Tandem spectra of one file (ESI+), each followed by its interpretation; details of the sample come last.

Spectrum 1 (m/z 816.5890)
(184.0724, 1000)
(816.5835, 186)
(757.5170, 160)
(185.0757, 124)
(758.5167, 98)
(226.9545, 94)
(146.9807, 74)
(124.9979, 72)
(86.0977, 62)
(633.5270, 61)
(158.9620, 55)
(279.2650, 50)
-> Best ion formula, uncertain: C46H84NNaO7P+. Class: Glycerophospholipids. Retention 626 s.
Assigned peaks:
  m/z 816.5835 C46H84NNaO7P+ precursor
  m/z 757.5170 C43H75NaO7P+ (C3H9N lost)
  m/z 633.5270 C43H69O3+
  m/z 279.2650 C17H36NaO+

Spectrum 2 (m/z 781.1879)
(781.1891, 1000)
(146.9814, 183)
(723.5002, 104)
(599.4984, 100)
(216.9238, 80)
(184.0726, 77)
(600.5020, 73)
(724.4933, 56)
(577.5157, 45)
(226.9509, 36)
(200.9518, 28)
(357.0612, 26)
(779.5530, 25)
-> Reads as siloxane background ion. A better scan would help confirm this. Retention 629 s.

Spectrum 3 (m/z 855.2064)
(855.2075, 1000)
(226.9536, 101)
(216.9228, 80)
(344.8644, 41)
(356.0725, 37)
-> Reads as siloxane background ion. A better scan would help confirm this. Retention 656 s.

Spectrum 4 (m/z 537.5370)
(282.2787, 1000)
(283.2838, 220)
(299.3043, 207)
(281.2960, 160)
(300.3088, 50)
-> Tentatively N-[2-(hexadecanoylamino)ethyl]hexadecanamide, CCCCCCCCCCCCCCCC(=O)NCCNC(=O)CCCCCCCCCCCCCCC or a related isomer (C34H68N2O2, [M+H]+). Class: Fatty Acyls. Retention 715 s.
Possible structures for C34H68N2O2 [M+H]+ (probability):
  N-[2-(hexadecanoylamino)ethyl]hexadecanamide, CCCCCCCCCCCCCCCC(=O)NCCNC(=O)CCCCCCCCCCCCCCC, p=0.68
  none of these, p=0.32
Assigned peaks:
  m/z 299.3043 C18H39N2O+
  m/z 282.2787 C18H36NO+
  m/z 281.2960 C18H37N2+

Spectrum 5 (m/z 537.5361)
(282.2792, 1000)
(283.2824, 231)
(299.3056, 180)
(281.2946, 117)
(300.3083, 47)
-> Tentatively N-[2-(hexadecanoylamino)ethyl]hexadecanamide, CCCCCCCCCCCCCCCC(=O)NCCNC(=O)CCCCCCCCCCCCCCC or a related isomer (C34H68N2O2, [M+H]+). Class: Fatty Acyls. Retention 717 s.
Possible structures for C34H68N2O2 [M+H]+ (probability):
  N-[2-(hexadecanoylamino)ethyl]hexadecanamide, CCCCCCCCCCCCCCCC(=O)NCCNC(=O)CCCCCCCCCCCCCCC, p=0.68
  none of these, p=0.32
Assigned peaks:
  m/z 299.3056 C18H39N2O+
  m/z 282.2792 C18H36NO+
  m/z 281.2946 C18H37N2+

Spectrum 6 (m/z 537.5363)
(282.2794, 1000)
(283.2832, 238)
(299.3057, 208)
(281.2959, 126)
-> Tentatively N-[2-(hexadecanoylamino)ethyl]hexadecanamide, CCCCCCCCCCCCCCCC(=O)NCCNC(=O)CCCCCCCCCCCCCCC or a related isomer (C34H68N2O2, [M+H]+). Class: Fatty Acyls. Retention 720 s.
Possible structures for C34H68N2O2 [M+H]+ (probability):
  N-[2-(hexadecanoylamino)ethyl]hexadecanamide, CCCCCCCCCCCCCCCC(=O)NCCNC(=O)CCCCCCCCCCCCCCC, p=0.68
  none of these, p=0.32
Assigned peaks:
  m/z 299.3057 C18H39N2O+
  m/z 282.2794 C18H36NO+
  m/z 281.2959 C18H37N2+

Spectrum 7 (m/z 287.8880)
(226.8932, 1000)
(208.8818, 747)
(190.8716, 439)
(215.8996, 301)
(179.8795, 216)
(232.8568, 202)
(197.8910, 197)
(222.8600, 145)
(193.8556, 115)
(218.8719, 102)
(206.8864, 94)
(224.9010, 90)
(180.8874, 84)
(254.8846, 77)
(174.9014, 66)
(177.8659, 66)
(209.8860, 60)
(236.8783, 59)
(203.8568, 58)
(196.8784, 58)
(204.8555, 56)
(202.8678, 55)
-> Reads as inorganic or metal-containing ion. Retention 799 s.

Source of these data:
Acquired on: maXis
Run type: blank
Method: C18 RP-UHPLC, positive ESI, maXis Impact
Dataset: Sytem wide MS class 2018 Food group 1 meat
Tags: meat, food, GFOP
